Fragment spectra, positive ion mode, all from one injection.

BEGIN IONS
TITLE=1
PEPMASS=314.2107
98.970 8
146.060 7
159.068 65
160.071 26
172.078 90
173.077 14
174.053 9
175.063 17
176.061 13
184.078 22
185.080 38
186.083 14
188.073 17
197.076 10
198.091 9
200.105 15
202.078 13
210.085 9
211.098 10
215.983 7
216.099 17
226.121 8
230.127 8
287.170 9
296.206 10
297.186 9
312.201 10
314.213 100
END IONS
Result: Ion C20H28NO2+, likely [M+H]+ of C20H27NO2; structure open. Much of the strong signal is not assigned to this ion. RT 4.4 min.

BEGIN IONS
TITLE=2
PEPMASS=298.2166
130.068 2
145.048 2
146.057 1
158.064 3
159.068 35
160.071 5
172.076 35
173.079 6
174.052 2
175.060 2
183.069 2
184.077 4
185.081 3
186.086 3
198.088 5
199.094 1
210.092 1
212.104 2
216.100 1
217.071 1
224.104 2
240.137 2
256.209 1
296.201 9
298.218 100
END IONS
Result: Tentatively CCCCCCCCC=CCc1cc(=O)c2ccccc2[nH]1 or a related isomer (C20H27NO, [M+H]+). Class: Quinolines and derivatives. RT 4.4 min.
Candidates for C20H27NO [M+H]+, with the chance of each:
- CCCCCCCCC=CCc1cc(=O)c2ccccc2[nH]1: 0.51
- 2-[(E)-dec-1-enyl]-1-methylquinolin-4-one, CCCCCCCCC=Cc1cc(=O)c2ccccc2n1C: 0.06
- 2-octyl-1-prop-1-enylquinolin-4-one, CC=Cn1c(CCCCCCCC)cc(=O)c2ccccc21: 0.04
- not listed: 0.39
Peak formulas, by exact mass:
- 172.076 C11H10NO+
- 184.077 C12H10NO+
- 240.137 C16H18NO+
- 298.218 precursor

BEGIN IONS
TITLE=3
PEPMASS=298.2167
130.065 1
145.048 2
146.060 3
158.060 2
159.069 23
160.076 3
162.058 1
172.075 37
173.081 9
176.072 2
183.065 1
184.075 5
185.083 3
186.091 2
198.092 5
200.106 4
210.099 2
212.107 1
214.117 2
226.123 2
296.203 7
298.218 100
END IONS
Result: Tentatively CCCCCCCCC=CCc1cc(=O)c2ccccc2[nH]1 or a related isomer (C20H27NO, [M+H]+). Class: Quinolines and derivatives. RT 4.5 min.
Candidates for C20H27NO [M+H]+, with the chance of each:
- CCCCCCCCC=CCc1cc(=O)c2ccccc2[nH]1: 0.51
- 2-[(E)-dec-1-enyl]-1-methylquinolin-4-one, CCCCCCCCC=Cc1cc(=O)c2ccccc2n1C: 0.06
- 2-octyl-1-prop-1-enylquinolin-4-one, CC=Cn1c(CCCCCCCC)cc(=O)c2ccccc21: 0.04
- not listed: 0.39
Peak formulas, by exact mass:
- 146.060 C9H8NO+
- 158.060 C10H8NO+
- 160.076 C10H10NO+
- 172.075 C11H10NO+
- 184.075 C12H10NO+
- 186.091 C12H12NO+
- 198.092 C13H12NO+
- 200.106 C13H14NO+
- 226.123 C15H16NO+
- 298.218 precursor

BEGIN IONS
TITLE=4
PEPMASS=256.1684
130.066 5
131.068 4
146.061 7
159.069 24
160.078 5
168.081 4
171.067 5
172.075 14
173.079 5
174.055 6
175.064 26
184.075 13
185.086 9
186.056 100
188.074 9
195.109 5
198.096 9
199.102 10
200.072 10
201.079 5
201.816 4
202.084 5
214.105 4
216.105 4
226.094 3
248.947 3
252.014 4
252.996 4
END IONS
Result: Probably not a sample metabolite as such: calcium adduct ion, CaC13H28O2+. RT 4.1 min.

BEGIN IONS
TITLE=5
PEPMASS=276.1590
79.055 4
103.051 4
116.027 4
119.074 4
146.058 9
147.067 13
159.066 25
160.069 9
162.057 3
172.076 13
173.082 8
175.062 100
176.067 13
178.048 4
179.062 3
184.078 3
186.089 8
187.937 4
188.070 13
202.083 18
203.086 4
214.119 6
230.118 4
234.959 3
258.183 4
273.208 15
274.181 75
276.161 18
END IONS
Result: Ion C16H22NO3+, likely [M+H]+ of C16H21NO3; structure open. Class: Quinolines and derivatives. RT 4.0 min.
Candidates, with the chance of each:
- 2-heptyl-1,3-dihydroxyquinolin-4-one, CCCCCCCc1c(O)c(=O)c2ccccc2n1O as [M+H]+: 0.14
- 1-hydroxy-2-(7-hydroxyheptyl)quinolin-1-ium-4-ol, OCCCCCCCc1cc(O)c2ccccc2[n+]1O as [M+H]+: 0.11
- 3-hydroxy-2-(7-hydroxyheptyl)-1H-quinolin-4-one, OCCCCCCCc1nc2ccccc2c(O)c1O as [M+H]+ (in silico): 0.11
- not listed: 0.64
Peak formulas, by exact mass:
- 146.058 C9H8NO+
- 172.076 C11H10NO+
- 178.048 C9H8NO3+
- 186.089 C12H12NO+
- 188.070 C11H10NO2+
- 230.118 C14H16NO2+
- 276.161 precursor

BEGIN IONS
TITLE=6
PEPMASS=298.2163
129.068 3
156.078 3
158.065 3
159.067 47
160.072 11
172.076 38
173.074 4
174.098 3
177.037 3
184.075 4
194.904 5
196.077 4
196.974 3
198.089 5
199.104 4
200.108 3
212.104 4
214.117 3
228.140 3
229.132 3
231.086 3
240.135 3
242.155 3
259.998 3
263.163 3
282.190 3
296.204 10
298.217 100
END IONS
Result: Ion C20H28NO+, likely [M+H]+ of C20H27NO; structure open. Class: Quinolines and derivatives. A better scan would help confirm this. RT 4.2 min.
Candidates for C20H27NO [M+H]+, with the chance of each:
- 2-[(Z)-undec-4-enyl]-1H-quinolin-4-one, CCCCCCC=CCCCc1cc(=O)c2ccccc2[nH]1: 0.29
- not listed: 0.71
Peak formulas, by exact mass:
- 129.068 C10H9+
- 172.076 C11H10NO+
- 184.075 C12H10NO+
- 198.089 C13H12NO+
- 200.108 C13H14NO+
- 228.140 C15H18NO+
- 242.155 C16H20NO+
- 298.217 precursor

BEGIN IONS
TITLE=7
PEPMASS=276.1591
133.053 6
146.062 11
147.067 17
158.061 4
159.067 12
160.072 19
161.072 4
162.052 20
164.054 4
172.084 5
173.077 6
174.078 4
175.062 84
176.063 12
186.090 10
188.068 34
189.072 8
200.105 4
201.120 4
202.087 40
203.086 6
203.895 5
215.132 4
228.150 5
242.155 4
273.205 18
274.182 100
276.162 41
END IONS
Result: Composition C16H22NO3+; not identified further. RT 4.1 min.

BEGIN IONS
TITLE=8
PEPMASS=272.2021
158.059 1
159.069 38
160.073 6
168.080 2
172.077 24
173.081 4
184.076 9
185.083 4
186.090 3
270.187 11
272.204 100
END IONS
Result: Likely 2-Nonylquinolin-4(1h)-One, CCCCCCCCCc1cc(=O)c2ccccc2[nH]1 or a close isomer (C18H25NO, [M+H]+). Class: Quinolines and derivatives. RT 4.5 min.
Candidates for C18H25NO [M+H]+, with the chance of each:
- 2-Nonylquinolin-4(1h)-One, CCCCCCCCCc1cc(=O)c2ccccc2[nH]1: 0.33
- 3-methyl-2-octyl-1H-quinolin-4-one, CCCCCCCCc1[nH]c2ccccc2c(=O)c1C: 0.04
- not listed: 0.63
Peak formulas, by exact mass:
- 172.077 C11H10NO+
- 186.090 C12H12NO+
- 272.204 precursor

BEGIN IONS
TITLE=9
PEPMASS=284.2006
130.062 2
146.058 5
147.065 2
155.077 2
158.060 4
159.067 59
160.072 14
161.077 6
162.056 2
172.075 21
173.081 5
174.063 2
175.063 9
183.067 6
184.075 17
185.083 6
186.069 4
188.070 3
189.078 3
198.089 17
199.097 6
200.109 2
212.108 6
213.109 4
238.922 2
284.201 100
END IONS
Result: Ion C19H26NO+, likely [M+H]+ of C19H25NO; structure open. A better scan would help confirm this. RT 4.4 min.
Peak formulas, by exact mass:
- 158.060 C10H8NO+
- 172.075 C11H10NO+
- 184.075 C12H10NO+
- 198.089 C13H12NO+
- 212.108 C14H14NO+
- 284.201 precursor

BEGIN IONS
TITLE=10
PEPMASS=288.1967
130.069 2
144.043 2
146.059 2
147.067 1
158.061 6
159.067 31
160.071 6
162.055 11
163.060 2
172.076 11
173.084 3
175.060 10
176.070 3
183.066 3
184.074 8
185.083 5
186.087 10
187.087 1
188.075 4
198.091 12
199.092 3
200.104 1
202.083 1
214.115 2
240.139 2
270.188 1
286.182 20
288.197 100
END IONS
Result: Composition C18H26NO2+; not identified further. RT 4.3 min.

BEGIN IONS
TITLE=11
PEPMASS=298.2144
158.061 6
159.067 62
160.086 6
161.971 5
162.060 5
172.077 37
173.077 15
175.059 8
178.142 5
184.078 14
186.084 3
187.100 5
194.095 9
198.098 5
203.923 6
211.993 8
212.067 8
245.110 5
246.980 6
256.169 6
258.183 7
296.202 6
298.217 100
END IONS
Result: Ion C20H28NO+, likely [M+H]+ of C20H27NO; structure open. Class: Quinolines and derivatives. RT 4.0 min.
Candidates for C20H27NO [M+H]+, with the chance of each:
- 2-undec-3-enyl-1H-quinolin-4-one, CCCCCCCC=CCCc1cc(=O)c2ccccc2[nH]1: 0.16
- 2-[(Z)-undec-4-enyl]-1H-quinolin-4-one, CCCCCCC=CCCCc1cc(=O)c2ccccc2[nH]1: 0.07
- not listed: 0.77
Peak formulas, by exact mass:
- 158.061 C10H8NO+
- 172.077 C11H10NO+
- 184.078 C12H10NO+
- 256.169 C17H22NO+
- 258.183 C17H24NO+
- 298.217 precursor

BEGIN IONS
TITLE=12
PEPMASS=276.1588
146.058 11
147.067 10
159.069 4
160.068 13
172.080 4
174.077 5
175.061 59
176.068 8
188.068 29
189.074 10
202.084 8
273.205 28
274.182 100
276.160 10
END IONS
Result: Ion C16H22NO3+, likely [M+H]+ of C16H21NO3; structure open. Much of the strong signal is not assigned to this ion. RT 4.4 min.

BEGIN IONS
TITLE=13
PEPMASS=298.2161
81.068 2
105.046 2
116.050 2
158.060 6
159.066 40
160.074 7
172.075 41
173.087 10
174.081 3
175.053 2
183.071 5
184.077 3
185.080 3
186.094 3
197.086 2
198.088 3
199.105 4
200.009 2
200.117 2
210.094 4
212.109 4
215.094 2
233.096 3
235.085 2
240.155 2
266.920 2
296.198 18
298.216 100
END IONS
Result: Tentatively CCCCCCCCC=CCc1cc(=O)c2ccccc2[nH]1 or a related isomer (C20H27NO, [M+H]+). Class: Quinolines and derivatives. RT 4.3 min.
Candidates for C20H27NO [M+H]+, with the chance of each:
- CCCCCCCCC=CCc1cc(=O)c2ccccc2[nH]1: 0.50
- 2-[(E)-dec-1-enyl]-1-methylquinolin-4-one, CCCCCCCCC=Cc1cc(=O)c2ccccc2n1C: 0.06
- 2-octyl-1-prop-1-enylquinolin-4-one, CC=Cn1c(CCCCCCCC)cc(=O)c2ccccc21: 0.04
- not listed: 0.40
Peak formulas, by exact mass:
- 116.050 C8H6N+
- 158.060 C10H8NO+
- 160.074 C10H10NO+
- 172.075 C11H10NO+
- 184.077 C12H10NO+
- 212.109 C14H14NO+
- 298.216 precursor

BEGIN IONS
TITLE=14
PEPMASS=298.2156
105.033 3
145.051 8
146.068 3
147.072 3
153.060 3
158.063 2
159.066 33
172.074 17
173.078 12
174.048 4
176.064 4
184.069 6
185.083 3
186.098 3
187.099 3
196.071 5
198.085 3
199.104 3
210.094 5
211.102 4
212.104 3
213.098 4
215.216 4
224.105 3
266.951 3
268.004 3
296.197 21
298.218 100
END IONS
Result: Ion C20H28NO+, likely [M+H]+ of C20H27NO; structure open. RT 4.1 min.

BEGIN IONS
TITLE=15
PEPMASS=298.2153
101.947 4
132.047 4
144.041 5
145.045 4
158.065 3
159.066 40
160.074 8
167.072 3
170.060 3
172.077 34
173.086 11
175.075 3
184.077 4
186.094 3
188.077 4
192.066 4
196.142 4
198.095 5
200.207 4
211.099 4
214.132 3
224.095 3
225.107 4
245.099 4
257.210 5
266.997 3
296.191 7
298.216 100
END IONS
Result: Composition C20H28NO+; not identified further. A better scan would help confirm this. RT 4.2 min.

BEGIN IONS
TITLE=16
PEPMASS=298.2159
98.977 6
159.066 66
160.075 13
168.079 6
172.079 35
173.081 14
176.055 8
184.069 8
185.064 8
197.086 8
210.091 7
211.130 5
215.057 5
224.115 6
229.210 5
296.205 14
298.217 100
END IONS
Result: Tentative composition C20H28NO+. A better scan would help confirm this. RT 4.0 min.

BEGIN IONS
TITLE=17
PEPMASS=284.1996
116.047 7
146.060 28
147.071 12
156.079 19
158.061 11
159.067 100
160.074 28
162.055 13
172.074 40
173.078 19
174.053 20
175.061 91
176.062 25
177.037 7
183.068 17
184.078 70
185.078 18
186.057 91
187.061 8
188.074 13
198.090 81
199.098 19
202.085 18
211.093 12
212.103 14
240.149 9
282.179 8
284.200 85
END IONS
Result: Composition C19H26NO+; not identified further. RT 4.4 min.

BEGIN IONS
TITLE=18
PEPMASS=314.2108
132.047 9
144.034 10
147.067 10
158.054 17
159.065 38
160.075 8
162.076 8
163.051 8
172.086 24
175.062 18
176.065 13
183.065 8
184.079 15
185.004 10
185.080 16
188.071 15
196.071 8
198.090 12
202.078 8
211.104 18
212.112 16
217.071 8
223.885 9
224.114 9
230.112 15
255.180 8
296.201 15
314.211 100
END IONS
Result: Tentative composition C20H28NO2+. Much of the strong signal is not assigned to this ion. RT 4.3 min.

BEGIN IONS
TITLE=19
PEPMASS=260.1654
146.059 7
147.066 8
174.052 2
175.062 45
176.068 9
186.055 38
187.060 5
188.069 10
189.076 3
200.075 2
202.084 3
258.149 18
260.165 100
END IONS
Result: Ion C16H22NO2+, likely [M+H]+ of C16H21NO2; structure open. RT 4.3 min.

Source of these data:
Source: Pseudomonas aeruginosa
MS platform: microTOF LC
Sample: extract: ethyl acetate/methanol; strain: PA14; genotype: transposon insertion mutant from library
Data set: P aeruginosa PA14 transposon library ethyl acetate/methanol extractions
Tags: proteomics
MassIVE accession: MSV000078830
